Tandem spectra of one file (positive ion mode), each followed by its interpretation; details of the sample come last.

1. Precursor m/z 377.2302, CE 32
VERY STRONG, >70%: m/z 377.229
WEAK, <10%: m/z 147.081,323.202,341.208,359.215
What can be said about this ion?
C20H34NaO5+; most likely C20H34O5 as [M+Na]+. No structure assigned. Retention time: 11.1 min.

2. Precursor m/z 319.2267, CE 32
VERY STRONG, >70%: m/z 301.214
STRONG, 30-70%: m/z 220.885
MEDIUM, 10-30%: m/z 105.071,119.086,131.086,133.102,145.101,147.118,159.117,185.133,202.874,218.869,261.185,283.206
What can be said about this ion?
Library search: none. No formula scored well. Mass differences fit 2 H2O to 283.206. Small ions: 159.117 C12H15+, 145.101 C11H13+, 133.102 C10H13+, 131.086 C10H11+, 119.086 C9H11+. Retention time: 11.1 min.

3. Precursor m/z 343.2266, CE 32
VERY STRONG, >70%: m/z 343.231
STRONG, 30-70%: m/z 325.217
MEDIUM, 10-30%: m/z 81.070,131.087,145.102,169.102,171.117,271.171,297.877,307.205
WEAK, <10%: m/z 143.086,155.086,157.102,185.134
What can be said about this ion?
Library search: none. No formula scored well. Mass differences fit H2O to 325.217, 2 H2O to 307.205. Small ions: 171.117 C13H15+, 169.102 C13H13+, 157.102 C12H13+, 155.086 C12H11+, 145.102 C11H13+, 143.086 C11H11+, 81.070 C6H9+. Retention time: 11.1 min.

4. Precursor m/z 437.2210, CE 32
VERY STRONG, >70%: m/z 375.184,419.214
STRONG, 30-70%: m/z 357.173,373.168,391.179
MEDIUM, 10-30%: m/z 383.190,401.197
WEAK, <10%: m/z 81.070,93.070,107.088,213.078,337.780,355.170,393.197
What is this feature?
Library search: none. No formula scored well. Mass differences fit C2H6O to 391.179, 3 H2O to 383.190. Small ions: 93.070 C7H9+, 81.070 C6H9+. Retention time: 11.1 min.

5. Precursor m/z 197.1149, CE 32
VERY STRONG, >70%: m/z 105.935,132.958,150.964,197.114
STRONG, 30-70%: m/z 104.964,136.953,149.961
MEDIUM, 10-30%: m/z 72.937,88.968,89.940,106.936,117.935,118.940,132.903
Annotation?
Reads as inorganic or metal-containing ion. Retention time: 11.1 min.

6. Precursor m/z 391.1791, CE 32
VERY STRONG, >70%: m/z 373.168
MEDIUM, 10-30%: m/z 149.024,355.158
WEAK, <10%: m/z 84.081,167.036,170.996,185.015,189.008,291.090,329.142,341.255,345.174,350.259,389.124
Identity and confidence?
Reads as metal adduct ion. The spectrum may be mixed. Retention time: 11.1 min.

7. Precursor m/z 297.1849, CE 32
VERY STRONG, >70%: m/z 297.185 [C20H25O2+ (precursor)]
STRONG, 30-70%: m/z 283.030
MEDIUM, 10-30%: m/z 199.112 [C14H15O+ (loss of C6H10O)],279.175 [C20H23O+ (loss of H2O)],281.052
WEAK, <10%: m/z 143.086 [C11H11+ (loss of C9H14O2)],155.086 [C12H11+ (loss of C8H14O2)],169.100 [C13H13+ (loss of C7H12O2)],183.117 [C14H15+ (loss of C6H10O2)],195.118,213.129,261.163 [C20H21+ (loss of 2 H2O)],265.019,266.992
Annotation?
Best ion formula, uncertain: C20H25O2+. This scan alone may not settle the call. Retention time: 11.1 min.

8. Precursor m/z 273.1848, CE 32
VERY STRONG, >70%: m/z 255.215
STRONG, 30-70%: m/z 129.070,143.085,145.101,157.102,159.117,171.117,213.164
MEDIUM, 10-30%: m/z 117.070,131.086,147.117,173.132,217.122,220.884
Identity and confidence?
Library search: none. No formula scored well. Mass differences fit C2H4O2 to 213.164. Small ions: 173.132 C13H17+, 171.117 C13H15+, 159.117 C12H15+, 157.102 C12H13+, 147.117 C11H15+, 145.101 C11H13+, 143.085 C11H11+, 131.086 C10H11+, 129.070 C10H9+, 117.070 C9H9+. The spectrum may be mixed. Retention time: 11.1 min.

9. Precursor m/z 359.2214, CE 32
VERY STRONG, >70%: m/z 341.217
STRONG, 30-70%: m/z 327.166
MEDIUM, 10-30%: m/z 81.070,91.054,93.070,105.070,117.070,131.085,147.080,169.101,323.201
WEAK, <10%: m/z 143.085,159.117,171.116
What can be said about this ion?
Ion formula C22H31O4+; adduct and structure open. Retention time: 11.1 min.

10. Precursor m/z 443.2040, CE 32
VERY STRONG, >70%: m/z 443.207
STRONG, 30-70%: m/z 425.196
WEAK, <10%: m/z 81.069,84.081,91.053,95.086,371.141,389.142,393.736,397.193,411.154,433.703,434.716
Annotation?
Best ion formula, uncertain: C23H32NaO7+. Retention time: 11.1 min.

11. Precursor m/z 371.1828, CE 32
VERY STRONG, >70%: m/z 371.182 [C20H28NaO5+ (precursor)]
WEAK, <10%: m/z 283.128,353.172 [C20H26NaO4+ (loss of H2O)]
Best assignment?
Best ion formula, uncertain: C20H28NaO5+. Retention time: 11.1 min.
Ranked candidates for C20H28O5 [M+Na]+: Isocohumulone, CC(C)=CCC(=O)C1(O)C(O)=C(C(=O)C(C)C)C(=O)C1CC=C(C)C: 10%; Elisapterosin A, CC1CC2C3C(C)(C)OC4(O)C(=O)C5(O)C(C)CCC1C25C(=O)C34C: 4%; not listed: 86%

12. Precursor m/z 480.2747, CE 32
VERY STRONG, >70%: m/z 480.274 [C29H38NO5+ (precursor)]
WEAK, <10%: m/z 86.097 [C5H12N+],120.079,198.128 [C14H16N+],204.138 [C13H18NO+],216.138 [C14H18NO+],244.130,262.144 [C15H20NO3+],268.133 [C17H18NO2+],304.190 [C18H26NO3+ (loss of C11H12O2)],308.203,353.198 [C22H27NO3+•],434.266,448.303
Identity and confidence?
C29H38NO5+; most likely C29H37NO5 as [M+H]+. No structure assigned. Retention time: 11.1 min.

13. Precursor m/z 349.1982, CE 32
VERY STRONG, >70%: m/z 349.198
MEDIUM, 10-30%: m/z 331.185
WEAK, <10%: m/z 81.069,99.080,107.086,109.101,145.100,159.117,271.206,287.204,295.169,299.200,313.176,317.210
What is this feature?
C18H30NaO5+; most likely C18H30O5 as [M+Na]+. No structure assigned. Retention time: 11.1 min.

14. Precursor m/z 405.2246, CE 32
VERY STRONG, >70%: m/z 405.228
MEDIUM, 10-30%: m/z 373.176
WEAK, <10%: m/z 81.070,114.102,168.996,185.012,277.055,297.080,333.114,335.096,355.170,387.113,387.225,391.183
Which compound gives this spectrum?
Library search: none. No formula scored well. Small ions: 114.102 C5H12N3+, 81.070 C6H9+. Retention time: 11.1 min.

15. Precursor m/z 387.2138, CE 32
VERY STRONG, >70%: m/z 355.188 [C20H28NaO4+ (loss of CH4O)]
MEDIUM, 10-30%: m/z 285.148,369.132
WEAK, <10%: m/z 265.075,299.091,317.105,335.093,355.084,355.266
Which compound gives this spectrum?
Best ion formula, uncertain: C21H32NaO5+. Another ion of the same compound would help confirm this. Retention time: 11.1 min.

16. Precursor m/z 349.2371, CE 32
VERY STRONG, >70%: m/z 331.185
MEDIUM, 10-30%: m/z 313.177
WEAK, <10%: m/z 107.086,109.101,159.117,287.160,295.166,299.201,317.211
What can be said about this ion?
Ion formula C21H33O4+; adduct and structure open. This scan alone may not settle the call. The spectrum may be mixed. Retention time: 11.1 min.

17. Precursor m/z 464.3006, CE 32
VERY STRONG, >70%: m/z 464.301 [C26H42NO6+ (precursor)]
WEAK, <10%: m/z 55.054 [C4H7+],67.054 [C5H7+],81.070 [C6H9+],83.085 [C6H11+],84.081 [C5H10N+],93.070 [C7H9+],111.080 [C7H11O+],174.020,290.213,336.221,418.294,428.765,446.276
What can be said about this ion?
Best ion formula, uncertain: C26H42NO6+. Retention time: 11.2 min.

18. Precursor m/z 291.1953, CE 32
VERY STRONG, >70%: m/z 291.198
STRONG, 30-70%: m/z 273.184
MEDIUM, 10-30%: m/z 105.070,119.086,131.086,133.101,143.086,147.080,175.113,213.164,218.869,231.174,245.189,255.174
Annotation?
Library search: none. No formula scored well. Mass differences fit 2 H2O to 255.174, CH2O2 to 245.189, C2H4O2 to 231.174. Small ions: 143.086 C11H11+, 133.101 C10H13+, 131.086 C10H11+, 119.086 C9H11+, 105.070 C8H9+. Retention time: 11.2 min.

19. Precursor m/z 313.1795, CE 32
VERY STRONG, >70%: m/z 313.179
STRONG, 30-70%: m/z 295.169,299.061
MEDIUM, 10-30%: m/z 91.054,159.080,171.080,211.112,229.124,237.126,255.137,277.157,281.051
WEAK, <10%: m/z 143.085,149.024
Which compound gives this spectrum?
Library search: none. No formula scored well. Mass differences fit H2O to 295.169. Small ions: 91.054 C7H7+. Retention time: 11.2 min.

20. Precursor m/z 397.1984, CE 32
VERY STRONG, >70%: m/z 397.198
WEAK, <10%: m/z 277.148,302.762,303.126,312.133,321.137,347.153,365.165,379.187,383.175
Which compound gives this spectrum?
Ion formula C22H30NaO5+; adduct and structure open. This scan alone may not settle the call. Retention time: 11.2 min.

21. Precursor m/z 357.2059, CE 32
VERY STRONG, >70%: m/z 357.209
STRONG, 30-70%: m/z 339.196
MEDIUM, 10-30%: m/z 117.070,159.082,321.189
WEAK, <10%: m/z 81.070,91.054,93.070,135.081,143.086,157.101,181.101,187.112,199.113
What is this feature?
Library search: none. No formula scored well. Mass differences fit H2O to 339.196. Small ions: 157.101 C12H13+, 143.086 C11H11+, 135.081 C9H11O+, 117.070 C9H9+, 93.070 C7H9+, 91.054 C7H7+, 81.070 C6H9+. Retention time: 11.2 min.

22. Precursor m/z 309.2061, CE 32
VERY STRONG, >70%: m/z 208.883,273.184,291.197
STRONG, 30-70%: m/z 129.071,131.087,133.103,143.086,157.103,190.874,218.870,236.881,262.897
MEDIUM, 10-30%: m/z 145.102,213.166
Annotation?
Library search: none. No formula scored well. Mass differences fit H2O to 291.197, 2 H2O to 273.184. Small ions: 145.102 C11H13+. Retention time: 11.2 min.

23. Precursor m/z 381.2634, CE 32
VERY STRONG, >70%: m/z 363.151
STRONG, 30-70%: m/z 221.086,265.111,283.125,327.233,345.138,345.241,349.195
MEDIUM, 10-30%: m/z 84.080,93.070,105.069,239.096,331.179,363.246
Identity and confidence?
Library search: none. No formula scored well. Mass differences fit 3 H2O to 327.233. Small ions: 93.070 C7H9+. Retention time: 11.2 min.

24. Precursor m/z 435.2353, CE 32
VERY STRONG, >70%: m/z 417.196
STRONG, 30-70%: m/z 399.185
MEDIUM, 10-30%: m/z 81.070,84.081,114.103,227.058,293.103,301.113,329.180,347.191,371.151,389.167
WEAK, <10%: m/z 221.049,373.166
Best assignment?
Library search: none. No formula scored well. Small ions: 114.103 C5H12N3+, 84.081 C5H10N+, 81.070 C6H9+. Retention time: 11.2 min.

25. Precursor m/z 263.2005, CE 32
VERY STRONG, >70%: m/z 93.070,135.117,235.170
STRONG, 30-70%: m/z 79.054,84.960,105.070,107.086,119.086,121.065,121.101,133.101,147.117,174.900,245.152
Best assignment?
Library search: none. No formula scored well. Mass differences fit C2H4 to 235.170. Small ions: 147.117 C11H15+, 135.117 C10H15+, 133.101 C10H13+, 121.101 C9H13+, 121.065 C8H9O+, 119.086 C9H11+, 107.086 C8H11+, 105.070 C8H9+, 93.070 C7H9+, 79.054 C6H7+. Retention time: 11.2 min.

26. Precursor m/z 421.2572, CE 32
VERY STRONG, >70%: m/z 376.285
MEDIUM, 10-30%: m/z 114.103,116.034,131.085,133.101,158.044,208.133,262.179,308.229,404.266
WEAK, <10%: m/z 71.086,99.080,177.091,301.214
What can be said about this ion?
Ion formula C22H38NaO6+; adduct and structure open. This scan alone may not settle the call. Some main peaks are unassigned, so the spectrum may be mixed. Retention time: 11.2 min.

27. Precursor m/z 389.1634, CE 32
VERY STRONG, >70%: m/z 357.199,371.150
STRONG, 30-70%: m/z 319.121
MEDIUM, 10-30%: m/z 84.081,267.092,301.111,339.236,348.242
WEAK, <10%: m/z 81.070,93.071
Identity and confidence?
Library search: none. No formula scored well. Small ions: 93.071 C7H9+, 84.081 C5H10N+, 81.070 C6H9+. The spectrum may be mixed. Retention time: 11.2 min.

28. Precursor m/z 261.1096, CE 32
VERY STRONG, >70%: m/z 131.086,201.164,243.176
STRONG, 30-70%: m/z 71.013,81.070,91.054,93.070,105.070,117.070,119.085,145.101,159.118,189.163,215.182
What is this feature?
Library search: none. No formula scored well. Small ions: 145.101 C11H13+, 131.086 C10H11+, 119.085 C9H11+, 117.070 C9H9+, 105.070 C8H9+, 93.070 C7H9+, 91.054 C7H7+, 81.070 C6H9+, 71.013 C3H3O2+. The spectrum may be mixed. Retention time: 11.2 min.

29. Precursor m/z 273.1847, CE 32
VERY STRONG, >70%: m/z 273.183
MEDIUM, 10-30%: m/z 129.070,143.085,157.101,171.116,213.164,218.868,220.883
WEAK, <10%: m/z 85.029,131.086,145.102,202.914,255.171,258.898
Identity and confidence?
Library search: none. No formula scored well. Mass differences fit C2H4O2 to 213.164. Small ions: 157.101 C12H13+, 145.102 C11H13+, 143.085 C11H11+, 131.086 C10H11+, 129.070 C10H9+, 85.029 C4H5O2+. Retention time: 11.2 min.

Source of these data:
Species: Homo sapiens
Acquired on: Thermo Q Exactive HF-X Orbitrap
Preparation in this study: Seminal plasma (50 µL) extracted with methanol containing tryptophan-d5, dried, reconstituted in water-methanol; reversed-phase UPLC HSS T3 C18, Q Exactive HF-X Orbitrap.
Sample: birth outcome: Not-live birth; clinical group: low semen quality; material: seminal plasma; seminal quality: LSQ
Dataset: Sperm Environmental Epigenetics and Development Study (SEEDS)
